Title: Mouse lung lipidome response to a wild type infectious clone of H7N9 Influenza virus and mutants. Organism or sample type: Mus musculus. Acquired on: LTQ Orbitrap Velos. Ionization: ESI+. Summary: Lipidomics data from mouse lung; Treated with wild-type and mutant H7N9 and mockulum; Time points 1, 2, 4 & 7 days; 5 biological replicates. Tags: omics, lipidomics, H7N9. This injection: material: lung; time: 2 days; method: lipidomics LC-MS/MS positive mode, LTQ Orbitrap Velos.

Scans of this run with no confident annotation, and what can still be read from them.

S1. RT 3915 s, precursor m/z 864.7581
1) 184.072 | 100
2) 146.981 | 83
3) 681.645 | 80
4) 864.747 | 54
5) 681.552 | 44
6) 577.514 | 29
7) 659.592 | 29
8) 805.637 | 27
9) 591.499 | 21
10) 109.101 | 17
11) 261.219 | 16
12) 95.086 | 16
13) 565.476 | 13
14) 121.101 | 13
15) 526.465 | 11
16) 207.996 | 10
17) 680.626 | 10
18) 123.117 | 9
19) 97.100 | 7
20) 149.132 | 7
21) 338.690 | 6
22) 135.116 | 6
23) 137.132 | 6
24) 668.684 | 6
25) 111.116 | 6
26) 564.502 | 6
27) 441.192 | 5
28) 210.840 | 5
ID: Fragments with one fitting formula: 149.132 C11H17+, 137.132 C10H17+, 135.116 C10H15+, 121.101 C9H13+, 111.116 C8H15+, 109.101 C8H13+, 95.086 C7H11+.

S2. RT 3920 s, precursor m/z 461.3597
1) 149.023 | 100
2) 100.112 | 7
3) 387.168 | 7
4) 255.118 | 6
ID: Ion C29H49O4+, likely [M+H]+ of C29H48O4; structure open. Likely class: Benzene and substituted derivatives. Estimated probability 0.91.
Peak formulas, by exact mass: 149.023 = C8H5O3+
Ranked candidates for C29H48O4 [M+H]+: 1-O-decyl 2-O-undecyl benzene-1,2-dicarboxylate, CCCCCCCCCCCOC(=O)c1ccccc1C(=O)OCCCCCCCCCC (16%); 2-henicosoxycarbonylbenzoic acid, CCCCCCCCCCCCCCCCCCCCCOC(=O)c1ccccc1C(=O)O (10%); 2-O-heptan-2-yl 1-O-tetradecyl benzene-1,2-dicarboxylate, CCCCCCCCCCCCCCOC(=O)c1ccccc1C(=O)OC(C)CCCCC (3%); something else (71%)

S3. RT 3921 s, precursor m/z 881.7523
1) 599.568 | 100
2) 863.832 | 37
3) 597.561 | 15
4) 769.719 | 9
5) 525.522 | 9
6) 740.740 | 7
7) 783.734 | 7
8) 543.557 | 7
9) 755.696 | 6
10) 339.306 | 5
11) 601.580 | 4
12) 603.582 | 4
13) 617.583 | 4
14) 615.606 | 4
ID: Ion formula C57H101O6+; adduct and structure open. A better scan would help confirm this. Much of the strong signal is not assigned to this ion.

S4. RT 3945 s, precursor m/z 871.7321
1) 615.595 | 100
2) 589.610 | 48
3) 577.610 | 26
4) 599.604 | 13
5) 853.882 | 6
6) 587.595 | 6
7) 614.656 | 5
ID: Best ion formula, uncertain: C53H100NaO7+. A better scan would help confirm this.

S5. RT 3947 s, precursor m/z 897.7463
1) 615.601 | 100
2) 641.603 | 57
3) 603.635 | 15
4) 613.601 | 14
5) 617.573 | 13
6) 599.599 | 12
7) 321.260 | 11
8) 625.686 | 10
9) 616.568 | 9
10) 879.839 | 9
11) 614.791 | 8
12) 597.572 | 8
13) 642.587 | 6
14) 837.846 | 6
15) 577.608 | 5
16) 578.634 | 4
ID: Best ion formula, uncertain: C55H102NaO7+.
Peak formulas, by exact mass: 615.601 = C40H80NaO2+; 641.603 = C40H81O5+

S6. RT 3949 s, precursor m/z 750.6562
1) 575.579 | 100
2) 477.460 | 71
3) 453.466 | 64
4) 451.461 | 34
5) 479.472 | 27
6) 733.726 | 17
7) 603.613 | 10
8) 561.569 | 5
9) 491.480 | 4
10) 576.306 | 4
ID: Ion formula C46H88NO6+; adduct and structure open. A better scan would help confirm this.

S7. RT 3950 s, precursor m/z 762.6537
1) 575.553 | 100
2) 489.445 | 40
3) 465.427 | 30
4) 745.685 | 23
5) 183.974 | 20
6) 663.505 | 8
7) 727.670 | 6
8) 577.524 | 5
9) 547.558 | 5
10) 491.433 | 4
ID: Ion formula C47H88NO6+; adduct and structure open. A better scan would help confirm this.

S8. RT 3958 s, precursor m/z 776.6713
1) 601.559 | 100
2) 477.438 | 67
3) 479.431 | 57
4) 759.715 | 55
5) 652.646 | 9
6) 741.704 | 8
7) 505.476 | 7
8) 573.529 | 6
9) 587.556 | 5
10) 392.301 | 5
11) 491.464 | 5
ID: Ion formula C48H90NO6+; adduct and structure open. Likely class: Glycerolipids. A better scan would help confirm this. Estimated probability 0.98.
Peak formulas, by exact mass: 587.556 = C36H75O5+

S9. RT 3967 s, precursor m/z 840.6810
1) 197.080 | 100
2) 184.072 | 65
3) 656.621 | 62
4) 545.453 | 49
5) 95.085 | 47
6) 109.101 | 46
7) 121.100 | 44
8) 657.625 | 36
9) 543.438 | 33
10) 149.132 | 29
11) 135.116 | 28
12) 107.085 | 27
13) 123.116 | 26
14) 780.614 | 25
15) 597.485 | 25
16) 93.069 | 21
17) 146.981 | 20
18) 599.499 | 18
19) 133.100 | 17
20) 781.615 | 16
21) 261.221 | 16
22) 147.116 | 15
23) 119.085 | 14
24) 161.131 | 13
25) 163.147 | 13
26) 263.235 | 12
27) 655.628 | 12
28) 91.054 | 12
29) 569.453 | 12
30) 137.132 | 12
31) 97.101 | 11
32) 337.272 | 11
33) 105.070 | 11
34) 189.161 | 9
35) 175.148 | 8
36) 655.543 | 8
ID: A weak lead: PE 44:1, C49H96NO8P, [M+H-H2O]+. A better scan would help confirm this. Estimated probability 0.67.
Peak formulas, by exact mass: 91.054 = C7H7+; 93.069 = C7H9+; 95.085 = C7H11+; 97.101 = C7H13+; 105.070 = C8H9+; 107.085 = C8H11+; 109.101 = C8H13+; 119.085 = C9H11+; 121.100 = C9H13+; 123.116 = C9H15+; 133.100 = C10H13+; 135.116 = C10H15+; 137.132 = C10H17+; 147.116 = C11H15+; 149.132 = C11H17+; 161.131 = C12H17+; 163.147 = C12H19+; 175.148 = C13H19+; 184.072 = C5H15NO4P+; 197.080 = C10H13O4+; 261.221 = C18H29O+; 263.235 = C18H31O+; 337.272 = C21H37O3+; 545.453 = C35H61O4+; 569.453 = C30H66O7P+; 657.625 = C41H86O3P+

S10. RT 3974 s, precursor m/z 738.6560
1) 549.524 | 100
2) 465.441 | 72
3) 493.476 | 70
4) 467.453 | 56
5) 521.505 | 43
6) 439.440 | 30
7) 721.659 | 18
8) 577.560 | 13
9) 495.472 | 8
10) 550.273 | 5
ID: Ion formula C45H88NO6+; adduct and structure open. A better scan would help confirm this.

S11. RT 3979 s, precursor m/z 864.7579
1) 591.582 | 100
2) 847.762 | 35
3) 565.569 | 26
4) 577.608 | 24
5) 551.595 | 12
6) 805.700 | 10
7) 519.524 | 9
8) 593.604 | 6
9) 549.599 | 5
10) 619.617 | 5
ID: Best ion formula, uncertain: C53H102NO7+. A better scan would help confirm this.

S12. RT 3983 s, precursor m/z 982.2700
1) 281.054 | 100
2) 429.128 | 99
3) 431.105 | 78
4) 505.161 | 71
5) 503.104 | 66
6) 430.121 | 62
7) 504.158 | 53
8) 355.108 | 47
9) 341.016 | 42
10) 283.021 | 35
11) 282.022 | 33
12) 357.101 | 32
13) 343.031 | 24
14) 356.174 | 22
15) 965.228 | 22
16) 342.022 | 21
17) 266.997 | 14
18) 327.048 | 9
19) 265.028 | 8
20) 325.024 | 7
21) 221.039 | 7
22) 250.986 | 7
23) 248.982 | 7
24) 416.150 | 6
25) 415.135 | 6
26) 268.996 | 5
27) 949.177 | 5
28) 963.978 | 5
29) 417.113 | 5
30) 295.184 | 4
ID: Likely siloxane background ion. A better scan would help confirm this. Estimated probability 0.93.

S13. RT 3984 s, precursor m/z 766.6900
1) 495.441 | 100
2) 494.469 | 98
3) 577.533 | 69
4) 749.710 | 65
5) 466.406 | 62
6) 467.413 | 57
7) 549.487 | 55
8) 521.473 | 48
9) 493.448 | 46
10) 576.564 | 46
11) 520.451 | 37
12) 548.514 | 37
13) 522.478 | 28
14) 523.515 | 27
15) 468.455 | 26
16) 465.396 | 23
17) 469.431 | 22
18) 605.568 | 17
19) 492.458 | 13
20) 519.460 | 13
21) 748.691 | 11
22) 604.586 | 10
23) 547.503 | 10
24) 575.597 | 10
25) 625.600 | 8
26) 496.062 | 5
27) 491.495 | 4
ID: Ion formula C47H92NO6+; adduct and structure open. A better scan would help confirm this.

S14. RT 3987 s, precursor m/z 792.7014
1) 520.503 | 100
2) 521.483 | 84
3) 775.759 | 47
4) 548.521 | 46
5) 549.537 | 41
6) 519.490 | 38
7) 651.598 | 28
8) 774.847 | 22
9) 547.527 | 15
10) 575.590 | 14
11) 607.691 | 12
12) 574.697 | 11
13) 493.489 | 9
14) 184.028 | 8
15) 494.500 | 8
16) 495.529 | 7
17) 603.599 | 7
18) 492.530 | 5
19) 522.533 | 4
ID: Best ion formula, uncertain: C49H94NO6+. A better scan would help confirm this.

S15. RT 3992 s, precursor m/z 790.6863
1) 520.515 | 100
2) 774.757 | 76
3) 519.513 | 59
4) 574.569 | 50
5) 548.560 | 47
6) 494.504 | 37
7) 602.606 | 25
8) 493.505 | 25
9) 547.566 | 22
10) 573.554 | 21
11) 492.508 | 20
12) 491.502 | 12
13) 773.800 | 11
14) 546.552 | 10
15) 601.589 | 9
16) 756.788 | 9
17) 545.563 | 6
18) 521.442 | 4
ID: Ion formula C49H92NO6+; adduct and structure open. A better scan would help confirm this.

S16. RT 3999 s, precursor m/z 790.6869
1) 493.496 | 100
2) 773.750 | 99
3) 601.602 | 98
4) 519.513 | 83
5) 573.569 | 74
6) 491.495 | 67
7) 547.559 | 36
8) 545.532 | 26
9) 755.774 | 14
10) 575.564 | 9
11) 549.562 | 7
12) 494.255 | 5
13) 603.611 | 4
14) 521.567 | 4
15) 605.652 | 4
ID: Best ion formula, uncertain: C49H92NO6+.
